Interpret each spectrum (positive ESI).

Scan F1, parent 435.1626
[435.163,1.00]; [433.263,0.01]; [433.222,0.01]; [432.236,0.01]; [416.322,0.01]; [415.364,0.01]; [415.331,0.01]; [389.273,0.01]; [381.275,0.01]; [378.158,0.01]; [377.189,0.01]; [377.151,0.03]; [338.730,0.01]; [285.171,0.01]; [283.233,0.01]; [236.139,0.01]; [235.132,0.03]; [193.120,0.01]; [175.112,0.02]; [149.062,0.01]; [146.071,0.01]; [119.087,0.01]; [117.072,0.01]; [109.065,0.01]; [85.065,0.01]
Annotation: Tentative composition C20H28NaO9+. This scan alone may not settle the call. It comes off at 4.1 min.

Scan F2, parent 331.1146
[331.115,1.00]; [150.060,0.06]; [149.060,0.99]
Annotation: Likely formula C16H20O6 ([M+Na]+, ion C16H20NaO6+). This scan alone may not settle the call. It comes off at 4.1 min.
Peak assignments: 149.060 = C9H9O2+ | 331.115 = C16H20NaO6+ precursor

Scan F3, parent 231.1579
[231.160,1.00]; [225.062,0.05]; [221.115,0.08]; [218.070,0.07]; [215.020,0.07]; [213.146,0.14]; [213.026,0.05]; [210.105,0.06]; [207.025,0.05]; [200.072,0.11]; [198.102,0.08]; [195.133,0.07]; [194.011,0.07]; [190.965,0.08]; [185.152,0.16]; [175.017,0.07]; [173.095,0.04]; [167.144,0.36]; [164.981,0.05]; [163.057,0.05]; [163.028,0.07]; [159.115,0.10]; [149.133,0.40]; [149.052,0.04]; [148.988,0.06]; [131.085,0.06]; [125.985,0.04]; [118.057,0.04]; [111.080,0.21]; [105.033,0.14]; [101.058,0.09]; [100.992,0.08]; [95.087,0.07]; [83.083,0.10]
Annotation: Composition C12H23O4+; not identified further. This scan alone may not settle the call. It comes off at 4.1 min.

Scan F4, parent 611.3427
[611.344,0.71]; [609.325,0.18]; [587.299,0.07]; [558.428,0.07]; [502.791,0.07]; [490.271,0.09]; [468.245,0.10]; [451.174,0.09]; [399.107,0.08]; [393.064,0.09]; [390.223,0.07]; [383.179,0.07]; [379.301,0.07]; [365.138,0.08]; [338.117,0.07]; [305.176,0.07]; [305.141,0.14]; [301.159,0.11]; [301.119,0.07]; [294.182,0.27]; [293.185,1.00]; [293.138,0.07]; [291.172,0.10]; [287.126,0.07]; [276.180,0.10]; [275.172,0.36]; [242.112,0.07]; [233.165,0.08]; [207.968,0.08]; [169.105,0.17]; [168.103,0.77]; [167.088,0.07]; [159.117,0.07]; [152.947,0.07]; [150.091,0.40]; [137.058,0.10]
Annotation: Likely formula C33H46N4O7 ([M+H]+, ion C33H47N4O7+). Likely class: Tetrapyrroles and derivatives. This scan alone may not settle the call. It comes off at 4.1 min.
Peak assignments: 150.091 = C9H12NO+ | 159.117 = C12H15+ | 168.103 = C9H14NO2+ | 233.165 = C14H21N2O+ | 276.180 = C13H26NO5+ | 291.172 = C16H23N2O3+ | 293.185 = C16H25N2O3+ | 294.182 = C15H24N3O3+ | 301.119 = C16H17N2O4+ | 301.159 = C22H21O+ | 365.138 = C22H21O5+ | 379.301 = C27H39O+ | 383.179 = C18H27N2O7+ | 390.223 = C17H32N3O7+ | 451.174 = C26H27O7+ | 490.271 = C29H36N3O4+ | 611.344 = C33H47N4O7+ precursor

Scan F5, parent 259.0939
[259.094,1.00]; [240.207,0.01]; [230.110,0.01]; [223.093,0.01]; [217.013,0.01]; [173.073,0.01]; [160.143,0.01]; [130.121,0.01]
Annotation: Tentative composition C13H16NaO4+. This scan alone may not settle the call. It comes off at 4.1 min.

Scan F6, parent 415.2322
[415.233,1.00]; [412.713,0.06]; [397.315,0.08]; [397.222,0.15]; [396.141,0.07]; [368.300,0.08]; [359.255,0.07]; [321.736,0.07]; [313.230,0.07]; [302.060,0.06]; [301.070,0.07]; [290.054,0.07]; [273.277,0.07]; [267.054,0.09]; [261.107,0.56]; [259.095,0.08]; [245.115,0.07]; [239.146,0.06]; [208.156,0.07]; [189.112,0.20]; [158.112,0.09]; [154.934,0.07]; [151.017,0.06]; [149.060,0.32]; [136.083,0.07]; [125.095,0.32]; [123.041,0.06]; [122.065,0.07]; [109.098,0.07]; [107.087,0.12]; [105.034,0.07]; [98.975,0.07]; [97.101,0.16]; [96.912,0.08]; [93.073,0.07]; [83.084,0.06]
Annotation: Composition C21H35O8+; not identified further. This scan alone may not settle the call. It comes off at 4.1 min.

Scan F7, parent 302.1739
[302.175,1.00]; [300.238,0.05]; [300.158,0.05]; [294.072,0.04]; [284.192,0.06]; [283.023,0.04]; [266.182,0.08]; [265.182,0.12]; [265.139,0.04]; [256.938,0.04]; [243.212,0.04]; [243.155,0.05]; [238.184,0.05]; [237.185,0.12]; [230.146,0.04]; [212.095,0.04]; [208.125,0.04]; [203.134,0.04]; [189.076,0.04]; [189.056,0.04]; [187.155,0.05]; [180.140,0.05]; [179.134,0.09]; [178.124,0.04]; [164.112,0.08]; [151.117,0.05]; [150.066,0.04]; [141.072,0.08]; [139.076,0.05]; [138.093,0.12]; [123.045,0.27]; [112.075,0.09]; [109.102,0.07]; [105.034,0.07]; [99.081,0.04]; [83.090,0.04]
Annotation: Tentative composition C18H24NO3+. This scan alone may not settle the call. It comes off at 4.2 min.

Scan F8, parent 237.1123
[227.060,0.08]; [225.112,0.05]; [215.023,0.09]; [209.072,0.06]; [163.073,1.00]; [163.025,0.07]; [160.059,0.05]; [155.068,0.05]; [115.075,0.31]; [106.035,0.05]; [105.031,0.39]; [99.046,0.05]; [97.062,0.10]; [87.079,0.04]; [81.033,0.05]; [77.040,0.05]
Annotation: Tentative composition C13H17O4+. Much of the strong signal is not assigned to this ion. It comes off at 4.2 min.

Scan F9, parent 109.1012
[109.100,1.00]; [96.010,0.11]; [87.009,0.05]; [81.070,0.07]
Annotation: Tentative composition C8H13+. It comes off at 4.2 min.

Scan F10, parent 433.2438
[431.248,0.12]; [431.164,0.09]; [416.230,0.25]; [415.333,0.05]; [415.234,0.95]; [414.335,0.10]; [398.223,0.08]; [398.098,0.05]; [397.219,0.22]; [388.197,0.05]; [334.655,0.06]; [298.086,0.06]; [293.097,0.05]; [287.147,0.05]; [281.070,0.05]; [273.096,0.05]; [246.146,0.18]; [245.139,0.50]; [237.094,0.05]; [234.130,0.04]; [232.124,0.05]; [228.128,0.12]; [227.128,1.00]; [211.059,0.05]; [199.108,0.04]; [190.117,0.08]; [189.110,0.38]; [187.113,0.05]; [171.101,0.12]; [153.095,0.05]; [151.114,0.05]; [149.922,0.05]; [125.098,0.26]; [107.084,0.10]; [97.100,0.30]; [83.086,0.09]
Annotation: Tentative composition C21H37O9+. It comes off at 4.2 min.
Peak assignments: 83.086 = C6H11+ | 171.101 = C9H15O3+ | 227.128 = C12H19O4+ | 245.139 = C12H21O5+ | 273.096 = C12H17O7+ | 287.147 = C14H23O6+ | 415.234 = C21H35O8+ (loss of H2O)

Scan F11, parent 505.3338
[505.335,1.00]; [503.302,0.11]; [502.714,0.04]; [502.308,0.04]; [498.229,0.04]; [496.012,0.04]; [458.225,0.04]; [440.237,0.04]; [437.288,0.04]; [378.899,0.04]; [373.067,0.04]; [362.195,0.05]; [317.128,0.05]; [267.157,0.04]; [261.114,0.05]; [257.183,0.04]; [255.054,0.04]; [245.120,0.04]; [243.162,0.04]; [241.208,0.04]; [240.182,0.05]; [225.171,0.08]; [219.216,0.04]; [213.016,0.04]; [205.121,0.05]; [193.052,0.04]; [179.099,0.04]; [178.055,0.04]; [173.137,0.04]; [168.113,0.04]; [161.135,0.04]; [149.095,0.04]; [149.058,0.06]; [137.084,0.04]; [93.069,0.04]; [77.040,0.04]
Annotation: Tentative composition C24H50NaO9+. Another ion of the same compound would help confirm this. It comes off at 4.2 min.

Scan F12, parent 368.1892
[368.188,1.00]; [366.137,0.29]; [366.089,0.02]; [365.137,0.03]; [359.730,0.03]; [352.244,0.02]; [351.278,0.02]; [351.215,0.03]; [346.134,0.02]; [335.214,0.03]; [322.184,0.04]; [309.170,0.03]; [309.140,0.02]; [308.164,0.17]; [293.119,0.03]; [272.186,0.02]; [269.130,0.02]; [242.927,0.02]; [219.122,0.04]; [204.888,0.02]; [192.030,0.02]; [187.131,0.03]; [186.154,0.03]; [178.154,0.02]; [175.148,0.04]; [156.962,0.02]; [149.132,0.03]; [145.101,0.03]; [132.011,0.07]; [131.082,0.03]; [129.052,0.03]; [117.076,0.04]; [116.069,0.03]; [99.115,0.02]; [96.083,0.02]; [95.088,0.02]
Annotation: Tentative composition C19H30NO4S+. This spectrum alone may not be enough to confirm it. It comes off at 4.2 min.

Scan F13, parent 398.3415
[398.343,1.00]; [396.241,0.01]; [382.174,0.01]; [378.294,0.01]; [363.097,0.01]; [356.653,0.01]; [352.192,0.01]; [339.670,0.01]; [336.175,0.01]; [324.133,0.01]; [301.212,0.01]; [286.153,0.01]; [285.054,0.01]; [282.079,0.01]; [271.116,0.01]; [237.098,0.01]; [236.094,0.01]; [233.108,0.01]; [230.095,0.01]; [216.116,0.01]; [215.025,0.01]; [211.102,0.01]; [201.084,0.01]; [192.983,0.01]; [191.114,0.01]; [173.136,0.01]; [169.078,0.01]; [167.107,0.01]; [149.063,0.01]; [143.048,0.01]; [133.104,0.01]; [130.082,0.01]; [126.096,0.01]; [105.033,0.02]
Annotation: Tentative composition C27H44NO+. It comes off at 4.3 min.

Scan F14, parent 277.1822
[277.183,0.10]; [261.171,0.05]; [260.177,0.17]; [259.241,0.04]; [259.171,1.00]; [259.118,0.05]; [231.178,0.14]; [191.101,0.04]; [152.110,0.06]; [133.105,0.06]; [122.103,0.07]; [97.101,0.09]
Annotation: Tentative composition C14H29O3S+. It comes off at 4.3 min.
Peak assignments: 97.101 = C7H13+ | 231.178 = C13H27OS+ (loss of CH2O2) | 259.171 = C14H27O2S+ (loss of H2O) | 277.183 = C14H29O3S+ precursor

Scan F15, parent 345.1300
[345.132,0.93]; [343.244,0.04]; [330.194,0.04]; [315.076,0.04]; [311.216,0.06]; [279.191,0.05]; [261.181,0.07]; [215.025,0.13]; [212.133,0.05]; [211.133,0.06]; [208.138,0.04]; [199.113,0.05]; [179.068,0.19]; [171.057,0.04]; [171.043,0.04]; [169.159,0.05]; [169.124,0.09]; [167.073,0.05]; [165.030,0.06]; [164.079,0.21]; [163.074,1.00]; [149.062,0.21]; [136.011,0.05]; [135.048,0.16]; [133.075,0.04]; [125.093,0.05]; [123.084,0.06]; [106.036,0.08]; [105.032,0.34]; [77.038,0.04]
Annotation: Tentative composition C17H22NaO6+. This scan alone may not settle the call. It comes off at 4.3 min.
Peak assignments: 77.038 = C6H5+ | 105.032 = C5H6NaO+ | 125.093 = C6H14NaO+ | 163.074 = C10H11O2+ | 171.043 = C11H7O2+ | 179.068 = C8H12NaO3+ | 211.133 = C12H19O3+ | 345.132 = C17H22NaO6+ precursor

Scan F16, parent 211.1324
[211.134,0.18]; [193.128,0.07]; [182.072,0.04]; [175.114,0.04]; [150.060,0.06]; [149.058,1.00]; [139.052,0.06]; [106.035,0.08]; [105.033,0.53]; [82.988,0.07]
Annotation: Composition C12H19O3+; not identified further. This scan alone may not settle the call. Much of the strong signal is not assigned to this ion. It comes off at 4.3 min.

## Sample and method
Source: Homo sapiens
MS platform: maXis
Sample metadata: material: feces
Study: Danone fermentation study
Tags: fecal, fermentation, fermented foods
